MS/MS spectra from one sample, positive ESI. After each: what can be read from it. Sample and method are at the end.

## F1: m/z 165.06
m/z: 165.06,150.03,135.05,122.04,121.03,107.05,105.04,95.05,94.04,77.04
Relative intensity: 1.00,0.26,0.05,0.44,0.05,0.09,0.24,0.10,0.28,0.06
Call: Ion formula probably C9H9O3+. tR 162 s.

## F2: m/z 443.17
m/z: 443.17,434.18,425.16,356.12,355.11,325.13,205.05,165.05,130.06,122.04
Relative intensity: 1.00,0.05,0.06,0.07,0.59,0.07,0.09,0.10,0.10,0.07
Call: C22H28NaO8+; most likely C22H28O8 as [M+Na]+. No structure assigned. This ion alone may not settle the call. tR 163 s.

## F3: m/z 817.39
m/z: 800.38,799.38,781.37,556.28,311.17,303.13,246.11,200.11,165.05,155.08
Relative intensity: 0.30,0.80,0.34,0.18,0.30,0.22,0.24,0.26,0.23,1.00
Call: C41H53N8O10+; most likely C41H52N8O10 as [M+H]+. No structure assigned. tR 164 s.
Ranked candidates for C41H52N8O10 [M+H]+: CC(C)C1NC(=O)CNC(=O)C2CCCN2C(=O)C(Cc2c[nH]c3ccccc23)NC(=O)CNC(=O)C(C(O)c2ccc(O)c(CC3OC3(C)C)c2)NC(=O)CNC1=O (in silico), p=0.05; CC(=CCc1cc(C(O)C2NC(=O)CNC(=O)C(C(C)C)NC(=O)CNC(=O)C3CCCN3C(=O)C(Cc3c[nH]c4ccccc34)NC(=O)CNC2=O)ccc1O)CO (in silico), p=0.05; CC(C)=CC(O)c1cc(C(O)C2NC(=O)CNC(=O)C(C(C)C)NC(=O)CNC(=O)C3CCCN3C(=O)C(Cc3c[nH]c4ccccc34)NC(=O)CNC2=O)ccc1O (in silico), p=0.03; something else, p=0.87

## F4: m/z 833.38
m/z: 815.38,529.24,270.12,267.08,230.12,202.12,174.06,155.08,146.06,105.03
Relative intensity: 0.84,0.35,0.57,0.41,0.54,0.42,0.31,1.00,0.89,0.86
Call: Ion formula probably C41H60NaO16+. The selected precursor is its M+2 isotope peak. tR 166 s.

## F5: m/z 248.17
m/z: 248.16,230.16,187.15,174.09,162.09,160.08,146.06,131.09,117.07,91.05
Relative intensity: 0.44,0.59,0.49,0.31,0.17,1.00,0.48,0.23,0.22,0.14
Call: Ion formula probably C15H22NO2+. tR 181 s.

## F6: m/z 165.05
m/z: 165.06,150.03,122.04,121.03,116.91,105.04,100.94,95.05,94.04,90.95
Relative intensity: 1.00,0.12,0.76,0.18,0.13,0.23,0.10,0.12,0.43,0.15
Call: Ion formula probably C9H9O3+. tR 182 s.

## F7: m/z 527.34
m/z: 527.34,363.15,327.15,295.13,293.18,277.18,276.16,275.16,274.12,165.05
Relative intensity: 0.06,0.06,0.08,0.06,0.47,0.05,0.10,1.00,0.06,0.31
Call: Composition C30H48NaO6+; not identified further. A better scan would help confirm this. tR 186 s.

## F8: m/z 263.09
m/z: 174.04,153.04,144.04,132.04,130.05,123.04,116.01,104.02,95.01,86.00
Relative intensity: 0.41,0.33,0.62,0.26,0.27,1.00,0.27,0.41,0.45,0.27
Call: Ion formula probably C14H15O5+. A better scan would help confirm this. tR 186 s.

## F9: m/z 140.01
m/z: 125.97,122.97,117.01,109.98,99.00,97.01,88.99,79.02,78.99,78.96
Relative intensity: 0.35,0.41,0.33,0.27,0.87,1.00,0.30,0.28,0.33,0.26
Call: Ion formula probably C2H7NO4P+. tR 187 s.

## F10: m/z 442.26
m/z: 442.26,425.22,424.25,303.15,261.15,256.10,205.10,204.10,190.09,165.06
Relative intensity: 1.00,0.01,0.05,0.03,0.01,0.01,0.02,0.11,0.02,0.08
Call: C24H37NNaO5+; most likely C24H37NO5 as [M+Na]+. No structure assigned. This ion alone may not settle the call. tR 192 s.

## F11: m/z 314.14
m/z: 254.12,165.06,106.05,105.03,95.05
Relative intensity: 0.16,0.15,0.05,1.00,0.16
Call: C18H20NO4+; most likely C18H19NO4 as [M+H]+. No structure assigned. tR 194 s.

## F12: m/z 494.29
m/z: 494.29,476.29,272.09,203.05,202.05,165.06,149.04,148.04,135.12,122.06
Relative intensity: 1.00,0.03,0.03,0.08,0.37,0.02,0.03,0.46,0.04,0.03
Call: C30H40NO5+; most likely C30H39NO5 as [M+H]+. No structure assigned. tR 206 s.
Ranked candidates for C30H39NO5 [M+H]+: CC12CCC3C(C)(CCC4C(C)(CO)C(O)CCC43C)C1Cc1c(cc(-c3cccnc3)oc1=O)O2 (in silico), p=0.10; something else, p=0.90

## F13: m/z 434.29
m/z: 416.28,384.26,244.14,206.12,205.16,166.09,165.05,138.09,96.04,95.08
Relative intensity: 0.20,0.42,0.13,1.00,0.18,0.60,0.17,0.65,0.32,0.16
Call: Likely Flavichalasine F, COC1CC(=O)C23C(=O)NC(CC(C)C)C2C(C)C(C)=CC3C=C(C)CCC(O)C1O or a close isomer (C25H39NO5, [M+H]+). tR 208 s.
Ranked candidates for C25H39NO5 [M+H]+: Flavichalasine F, COC1CC(=O)C23C(=O)NC(CC(C)C)C2C(C)C(C)=CC3C=C(C)CCC(O)C1O, p=0.35; aspochalasin K, COC1C(O)CCC(C)=CC2C=C(C)C(C)C3C(CC(C)C)NC(=O)C23C(=O)CC1O, p=0.24; something else, p=0.41

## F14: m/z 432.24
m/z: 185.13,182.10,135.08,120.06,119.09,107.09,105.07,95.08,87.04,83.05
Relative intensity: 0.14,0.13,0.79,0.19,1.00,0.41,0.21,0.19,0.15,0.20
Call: Ion formula probably C24H34NO6+. A better scan would help confirm this. tR 213 s.

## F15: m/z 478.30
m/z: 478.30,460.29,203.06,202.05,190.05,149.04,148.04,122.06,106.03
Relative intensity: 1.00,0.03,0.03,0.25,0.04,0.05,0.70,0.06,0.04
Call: Ion formula probably C30H40NO4+. tR 222 s.

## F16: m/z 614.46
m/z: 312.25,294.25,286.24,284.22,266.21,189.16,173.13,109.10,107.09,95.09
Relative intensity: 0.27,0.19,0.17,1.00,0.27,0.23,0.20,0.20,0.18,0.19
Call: Ion formula probably C34H64NO8+. tR 227 s.

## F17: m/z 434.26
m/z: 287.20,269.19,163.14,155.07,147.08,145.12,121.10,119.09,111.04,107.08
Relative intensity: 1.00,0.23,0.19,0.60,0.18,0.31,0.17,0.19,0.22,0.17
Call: Ion formula probably C24H36NO6+. tR 236 s.

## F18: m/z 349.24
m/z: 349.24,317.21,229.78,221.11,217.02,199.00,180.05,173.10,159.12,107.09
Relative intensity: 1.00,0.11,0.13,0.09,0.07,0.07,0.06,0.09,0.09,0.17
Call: Ion formula probably C21H33O4+. A better scan would help confirm this. tR 242 s.

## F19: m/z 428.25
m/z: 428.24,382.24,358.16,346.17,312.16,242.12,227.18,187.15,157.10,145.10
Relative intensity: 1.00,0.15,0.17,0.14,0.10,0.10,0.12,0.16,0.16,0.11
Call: Composition C25H34NO5+; not identified further. tR 245 s.
Ranked candidates for C25H35NO6 [M+H-H2O]+: CC=C(C)C1C=CC2CC(C)CC(C)C2C1C(=O)C1=C(O)C(CC(C)(O)C(=O)O)NC1=O, p=0.30; something else, p=0.70

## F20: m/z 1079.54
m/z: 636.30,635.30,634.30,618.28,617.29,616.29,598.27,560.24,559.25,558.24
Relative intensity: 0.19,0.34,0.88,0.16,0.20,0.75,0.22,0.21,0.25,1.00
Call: Ion formula probably C60H80NaO16+. This ion alone may not settle the call. tR 247 s.

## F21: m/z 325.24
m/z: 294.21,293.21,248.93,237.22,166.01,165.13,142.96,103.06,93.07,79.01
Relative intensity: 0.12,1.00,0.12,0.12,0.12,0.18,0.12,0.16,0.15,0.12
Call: Ion formula probably C19H33O4+. A better scan would help confirm this. tR 253 s.

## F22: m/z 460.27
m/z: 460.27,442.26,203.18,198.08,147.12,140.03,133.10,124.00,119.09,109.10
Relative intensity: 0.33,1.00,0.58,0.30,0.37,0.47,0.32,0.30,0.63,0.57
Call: C26H38NO6+; most likely C26H37NO6 as [M+H]+. No structure assigned. tR 271 s.
Ranked candidates for C26H37NO6 [M+H]+: CC=C(C)C1C=CC2CC(C)CC(C)C2C1C(O)=C1C(=O)NC(CC(C)(O)C(=O)OC)C1=O, p=0.30; something else, p=0.70

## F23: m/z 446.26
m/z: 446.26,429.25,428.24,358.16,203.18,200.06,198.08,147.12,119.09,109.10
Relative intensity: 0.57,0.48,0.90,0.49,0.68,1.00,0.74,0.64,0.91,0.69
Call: Tentatively CC=C(C)C1C=CC2CC(C)CC(C)C2C1C(O)=C1C(=O)NC(CC(C)(O)C(=O)O)C1=O or a related isomer (C25H35NO6, [M+H]+). Class: Prenol lipids. tR 288 s.
Ranked candidates for C25H35NO6 [M+H]+: CC=C(C)C1C=CC2CC(C)CC(C)C2C1C(O)=C1C(=O)NC(CC(C)(O)C(=O)O)C1=O, p=0.48; CC=C(C)C=CC=CCC(C)CC(C)C=CC(=O)C1C(=O)NC(CC(C)(O)C(=O)O)C1=O, p=0.19; something else, p=0.33

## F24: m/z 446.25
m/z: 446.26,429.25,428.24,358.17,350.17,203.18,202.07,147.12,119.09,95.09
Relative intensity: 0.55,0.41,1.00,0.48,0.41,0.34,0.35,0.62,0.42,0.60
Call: Tentatively CC=C(C)C1C=CC2CC(C)CC(C)C2C1C(O)=C1C(=O)NC(CC(C)(O)C(=O)O)C1=O or a related isomer (C25H35NO6, [M+H]+). tR 335 s.
Ranked candidates for C25H35NO6 [M+H]+: CC=C(C)C1C=CC2CC(C)CC(C)C2C1C(O)=C1C(=O)NC(CC(C)(O)C(=O)O)C1=O, p=0.31; CC=C(C)C1C=CC2CC(C)CC(C)C2C1C(=O)c1c(O)[nH]c(CC(C)(O)C(=O)O)c1O, p=0.09; CC=C(C)C1C=CC2CC(C)CC(C)C2C1C(=O)C1C(=O)NC(CC(C)(O)C(=O)O)C1=O, p=0.05; something else, p=0.55

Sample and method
MS platform: Maxis II HD Bruker q-TOF
Preparation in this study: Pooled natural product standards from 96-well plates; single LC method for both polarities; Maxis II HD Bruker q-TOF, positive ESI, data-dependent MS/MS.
Run type: standard
Study: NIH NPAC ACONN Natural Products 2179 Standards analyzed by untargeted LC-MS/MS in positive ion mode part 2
